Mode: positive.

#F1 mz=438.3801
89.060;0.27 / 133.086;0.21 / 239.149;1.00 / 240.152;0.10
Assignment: Ion C23H52NO6+, likely [M+NH4]+ of C23H48O6; structure open. Likely class: Organooxygen compounds. Retention time: 10.8 min.
Fragment ions: 239.149 = C10H23O6+
Possible structures for C23H48O6 [M+NH4]+ (probability): 2-[2-[2-[2-(2-tridecoxyethoxy)ethoxy]ethoxy]ethoxy]ethanol, CCCCCCCCCCCCCOCCOCCOCCOCCOCCO: 13%; CCCCCCCCCCCC(C)OCCOCCOCCOCCOCCO (in silico): 8%; CCCCCCCC(CCCCC)OCCOCCOCCOCCOCCO: 3%; not listed: 76%

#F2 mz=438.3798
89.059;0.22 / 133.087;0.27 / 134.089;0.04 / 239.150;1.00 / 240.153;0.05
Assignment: Ion C23H52NO6+, likely [M+NH4]+ of C23H48O6; structure open. Retention time: 10.8 min.
Fragment ions: 239.150 = C10H23O6+
Possible structures for C23H48O6 [M+NH4]+ (probability): 2-[2-[2-[2-(2-tridecoxyethoxy)ethoxy]ethoxy]ethoxy]ethanol, CCCCCCCCCCCCCOCCOCCOCCOCCOCCO: 13%; CCCCCCCCCCCC(C)OCCOCCOCCOCCOCCO (in silico): 8%; CCCCCCCC(CCCCC)OCCOCCOCCOCCOCCO: 3%; not listed: 76%

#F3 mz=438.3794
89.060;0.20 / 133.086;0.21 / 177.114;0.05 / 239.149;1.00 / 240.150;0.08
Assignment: Best ion formula, uncertain: C23H52NO6+. Retention time: 10.8 min.
Fragment ions: 239.149 = C10H23O6+
Possible structures for C23H48O6 [M+NH4]+ (probability): 2-[2-[2-[2-(2-tridecoxyethoxy)ethoxy]ethoxy]ethoxy]ethanol, CCCCCCCCCCCCCOCCOCCOCCOCCOCCO: 27%; not listed: 73%

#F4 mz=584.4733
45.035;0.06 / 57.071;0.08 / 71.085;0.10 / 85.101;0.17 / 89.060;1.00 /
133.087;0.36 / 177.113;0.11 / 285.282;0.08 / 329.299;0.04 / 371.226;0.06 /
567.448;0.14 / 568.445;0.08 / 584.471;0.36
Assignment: Likely CCCCCCCCCCCCCCOCCOCCOCCOCCOCCOCCOCCOCCO or a close isomer (C30H62O9, [M+NH4]+). Retention time: 11.2 min.
Fragment ions: 57.071 = C4H9+; 71.085 = C5H11+; 85.101 = C6H13+; 89.060 = C4H9O2+; 133.087 = C6H13O3+; 177.113 = C8H17O4+; 371.226 = C16H35O9+; 567.448 = C30H63O9+ (NH3 lost); 568.445 = C29H62NO9+ (CH4 lost); 584.471 = C30H66NO9+ precursor
Possible structures for C30H62O9 [M+NH4]+ (probability): CCCCCCCCCCCCCCOCCOCCOCCOCCOCCOCCOCCOCCO: 70%; not listed: 30%

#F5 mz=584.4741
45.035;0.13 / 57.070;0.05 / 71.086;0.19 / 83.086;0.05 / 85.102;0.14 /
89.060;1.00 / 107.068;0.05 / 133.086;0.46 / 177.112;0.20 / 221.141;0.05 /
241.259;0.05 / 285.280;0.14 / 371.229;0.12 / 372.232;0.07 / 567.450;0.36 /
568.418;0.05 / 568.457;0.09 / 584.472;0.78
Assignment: Tentatively CCCCCCCCCCCCCCOCCOCCOCCOCCOCCOCCOCCOCCO or a related isomer (C30H62O9, [M+NH4]+). Likely class: Organooxygen compounds. Retention time: 11.2 min.
Fragment ions: 45.035 = C2H5O+; 57.070 = C4H9+; 71.086 = C5H11+; 83.086 = C6H11+; 85.102 = C6H13+; 89.060 = C4H9O2+; 133.086 = C6H13O3+; 177.112 = C8H17O4+; 285.280 = C18H37O2+; 371.229 = C16H35O9+; 567.450 = C30H63O9+ (NH3 lost); 584.472 = C30H66NO9+ precursor
Possible structures for C30H62O9 [M+NH4]+ (probability): CCCCCCCCCCCCCCOCCOCCOCCOCCOCCOCCOCCOCCO: 62%; not listed: 38%

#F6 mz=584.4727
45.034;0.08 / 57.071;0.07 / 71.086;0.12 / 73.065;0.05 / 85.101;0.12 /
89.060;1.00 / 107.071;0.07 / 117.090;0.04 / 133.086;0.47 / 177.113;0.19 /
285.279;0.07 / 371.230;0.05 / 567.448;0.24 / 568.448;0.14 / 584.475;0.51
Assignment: Tentatively CCCCCCCCCCCCCCOCCOCCOCCOCCOCCOCCOCCOCCO or a related isomer (C30H62O9, [M+NH4]+). Retention time: 11.2 min.
Fragment ions: 45.034 = C2H5O+; 71.086 = C5H11+; 73.065 = C4H9O+; 85.101 = C6H13+; 89.060 = C4H9O2+; 117.090 = C6H13O2+; 133.086 = C6H13O3+; 177.113 = C8H17O4+; 285.279 = C18H37O2+; 371.230 = C16H35O9+; 567.448 = C30H63O9+ (NH3 lost); 584.475 = C30H66NO9+ precursor
Possible structures for C30H62O9 [M+NH4]+ (probability): CCCCCCCCCCCCCCOCCOCCOCCOCCOCCOCCOCCOCCO: 70%; not listed: 30%

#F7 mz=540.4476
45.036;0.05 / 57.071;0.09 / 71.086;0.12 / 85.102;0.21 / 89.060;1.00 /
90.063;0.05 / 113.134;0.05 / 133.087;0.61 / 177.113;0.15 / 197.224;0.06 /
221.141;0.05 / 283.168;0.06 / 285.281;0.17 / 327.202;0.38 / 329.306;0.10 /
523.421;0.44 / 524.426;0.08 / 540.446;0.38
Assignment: Tentatively CCCCCCCCCCCCCCOCCOCCOCCOCCOCCOCCOCCO or a related isomer (C28H58O8, [M+NH4]+). Retention time: 11.2 min.
Fragment ions: 71.086 = C5H11+; 285.281 = C18H37O2+; 327.202 = C14H31O8+; 523.421 = C28H59O8+ (NH3 lost); 540.446 = C28H62NO8+ precursor
Possible structures for C28H58O8 [M+NH4]+ (probability): CCCCCCCCCCCCCCOCCOCCOCCOCCOCCOCCOCCO: 51%; not listed: 49%

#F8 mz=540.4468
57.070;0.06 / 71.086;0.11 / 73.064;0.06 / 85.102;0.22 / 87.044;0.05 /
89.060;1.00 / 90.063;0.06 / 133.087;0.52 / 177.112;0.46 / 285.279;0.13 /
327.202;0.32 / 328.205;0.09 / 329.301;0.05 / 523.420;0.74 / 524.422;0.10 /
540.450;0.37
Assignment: Tentatively CCCCCCCCCCCCCCOCCOCCOCCOCCOCCOCCOCCO or a related isomer (C28H58O8, [M+NH4]+). Retention time: 11.2 min.
Fragment ions: 57.070 = C4H9+; 71.086 = C5H11+; 73.064 = C4H9O+; 85.102 = C6H13+; 87.044 = C4H7O2+; 285.279 = C18H37O2+; 327.202 = C14H31O8+; 523.420 = C28H59O8+ (NH3 lost); 540.450 = C28H62NO8+ precursor
Possible structures for C28H58O8 [M+NH4]+ (probability): CCCCCCCCCCCCCCOCCOCCOCCOCCOCCOCCOCCO: 50%; not listed: 50%

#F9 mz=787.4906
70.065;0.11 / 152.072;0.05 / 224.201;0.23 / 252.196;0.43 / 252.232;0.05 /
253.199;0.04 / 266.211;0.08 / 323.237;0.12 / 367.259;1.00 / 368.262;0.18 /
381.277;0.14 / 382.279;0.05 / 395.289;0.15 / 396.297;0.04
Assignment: Low-mass fragments fit 152.072 C8H10NO2+, 70.065 C4H8N+. Retention time: 11.6 min.

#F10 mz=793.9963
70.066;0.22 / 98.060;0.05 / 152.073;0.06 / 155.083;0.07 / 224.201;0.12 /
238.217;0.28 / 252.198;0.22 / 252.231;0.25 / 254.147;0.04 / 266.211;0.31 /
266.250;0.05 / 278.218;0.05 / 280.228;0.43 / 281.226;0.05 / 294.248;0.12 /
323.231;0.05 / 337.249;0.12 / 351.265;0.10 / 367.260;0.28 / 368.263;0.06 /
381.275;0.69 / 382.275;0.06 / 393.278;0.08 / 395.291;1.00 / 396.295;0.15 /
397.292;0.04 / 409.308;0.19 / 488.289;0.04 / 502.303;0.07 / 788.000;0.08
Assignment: Low-mass fragments fit 98.060 C5H8NO+, 70.066 C4H8N+. Possible markers: 70.066 (proline immonium). Retention time: 11.6 min.

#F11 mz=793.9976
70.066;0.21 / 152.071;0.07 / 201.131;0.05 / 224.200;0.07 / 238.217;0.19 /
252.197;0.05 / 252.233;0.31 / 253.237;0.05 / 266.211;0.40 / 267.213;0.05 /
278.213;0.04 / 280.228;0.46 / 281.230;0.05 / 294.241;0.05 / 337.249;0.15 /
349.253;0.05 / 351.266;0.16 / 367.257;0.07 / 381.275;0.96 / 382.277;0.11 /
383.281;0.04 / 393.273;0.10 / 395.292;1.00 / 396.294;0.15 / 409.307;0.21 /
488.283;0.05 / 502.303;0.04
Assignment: Low-mass fragments fit 152.071 C8H10NO2+, 70.066 C4H8N+. Possible markers: 70.066 (proline immonium). Retention time: 11.6 min.

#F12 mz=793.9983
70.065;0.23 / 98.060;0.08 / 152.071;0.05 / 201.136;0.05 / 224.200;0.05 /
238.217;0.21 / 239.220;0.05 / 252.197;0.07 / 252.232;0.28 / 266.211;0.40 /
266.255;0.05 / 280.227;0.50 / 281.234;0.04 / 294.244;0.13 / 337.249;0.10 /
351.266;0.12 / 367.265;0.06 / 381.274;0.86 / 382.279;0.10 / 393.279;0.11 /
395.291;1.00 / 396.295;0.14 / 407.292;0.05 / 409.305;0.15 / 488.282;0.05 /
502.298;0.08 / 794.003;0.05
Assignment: Low-mass fragments fit 98.060 C5H8NO+, 70.065 C4H8N+. Possible markers: 70.065 (proline immonium). Retention time: 11.6 min.

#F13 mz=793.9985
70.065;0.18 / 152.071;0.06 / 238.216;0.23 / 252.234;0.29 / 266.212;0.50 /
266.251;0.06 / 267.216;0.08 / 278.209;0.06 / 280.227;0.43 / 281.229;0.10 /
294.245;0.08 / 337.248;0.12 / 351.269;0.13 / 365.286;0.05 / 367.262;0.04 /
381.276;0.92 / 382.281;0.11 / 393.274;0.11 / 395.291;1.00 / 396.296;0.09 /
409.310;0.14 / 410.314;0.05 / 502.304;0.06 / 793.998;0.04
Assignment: Low-mass fragments fit 152.071 C8H10NO2+, 70.065 C4H8N+. Possible markers: 70.065 (proline immonium). Retention time: 11.6 min.

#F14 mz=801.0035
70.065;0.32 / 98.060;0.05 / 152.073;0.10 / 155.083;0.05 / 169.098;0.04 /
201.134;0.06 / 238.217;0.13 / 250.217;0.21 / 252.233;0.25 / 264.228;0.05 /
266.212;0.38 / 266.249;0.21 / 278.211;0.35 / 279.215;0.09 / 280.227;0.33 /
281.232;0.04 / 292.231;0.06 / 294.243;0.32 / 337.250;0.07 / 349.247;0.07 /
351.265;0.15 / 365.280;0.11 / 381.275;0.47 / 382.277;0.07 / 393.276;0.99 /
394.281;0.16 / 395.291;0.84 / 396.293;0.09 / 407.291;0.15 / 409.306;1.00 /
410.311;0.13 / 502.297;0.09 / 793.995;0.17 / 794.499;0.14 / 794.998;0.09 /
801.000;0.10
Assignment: Low-mass fragments fit 98.060 C5H8NO+, 70.065 C4H8N+. Possible markers: 70.065 (proline immonium). Retention time: 11.7 min.

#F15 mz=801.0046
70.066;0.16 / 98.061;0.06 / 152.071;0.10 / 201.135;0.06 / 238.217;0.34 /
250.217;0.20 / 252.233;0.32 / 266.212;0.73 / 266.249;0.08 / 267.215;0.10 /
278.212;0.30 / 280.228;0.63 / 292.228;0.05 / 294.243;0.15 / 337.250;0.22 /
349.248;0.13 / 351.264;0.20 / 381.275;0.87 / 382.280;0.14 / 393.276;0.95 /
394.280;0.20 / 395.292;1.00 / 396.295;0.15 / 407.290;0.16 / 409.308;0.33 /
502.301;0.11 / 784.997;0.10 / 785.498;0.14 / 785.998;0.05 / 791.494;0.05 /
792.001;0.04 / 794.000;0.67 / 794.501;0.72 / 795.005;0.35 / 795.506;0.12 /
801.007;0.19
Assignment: Low-mass fragments fit 98.061 C5H8NO+, 70.066 C4H8N+. Possible markers: 70.066 (proline immonium). Retention time: 11.7 min.

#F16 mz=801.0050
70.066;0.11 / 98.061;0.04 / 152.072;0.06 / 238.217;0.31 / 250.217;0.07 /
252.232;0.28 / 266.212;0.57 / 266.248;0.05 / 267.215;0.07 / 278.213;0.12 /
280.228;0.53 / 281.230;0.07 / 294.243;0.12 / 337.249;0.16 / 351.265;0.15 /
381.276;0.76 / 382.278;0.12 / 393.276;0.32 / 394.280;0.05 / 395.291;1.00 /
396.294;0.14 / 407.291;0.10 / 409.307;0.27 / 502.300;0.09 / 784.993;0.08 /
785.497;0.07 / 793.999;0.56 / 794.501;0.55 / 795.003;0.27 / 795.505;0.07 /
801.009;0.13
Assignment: Low-mass fragments fit 152.072 C8H10NO2+, 70.066 C4H8N+. Retention time: 11.8 min.

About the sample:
Source: Streptomyces sp. BRA-346
MS platform: ESI-qQTOF Impact II
Study design: Streptomyces sp. BRA-346 was grown in four culture media (A1, TSB, TSBY, ISP2) to compare secondary metabolite production. Ethyl acetate extracts were analysed by UPLC-MS/MS, with medium-only controls and DMSO blanks. A1 was grown in two independent batches (C3 and C5).
Preparation in this study: Cultures 7 days at 28 C, ethyl acetate extraction; 2 ul injected on BEH C18 column, water/acetonitrile gradient with formic acid; Bruker Impact II QqTOF, positive mode, data-dependent MS/MS.
Sample: medium: ISP2; extract: ethyl acetate crude extract; method: positive mode UPLC-MS/MS
Data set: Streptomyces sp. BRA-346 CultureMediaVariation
Keywords: Marine Bacteria, Epoxyketone peptides, Proteasome inhibitors, Lipopeptides, Metabolomics, NP3_MS_Workflow
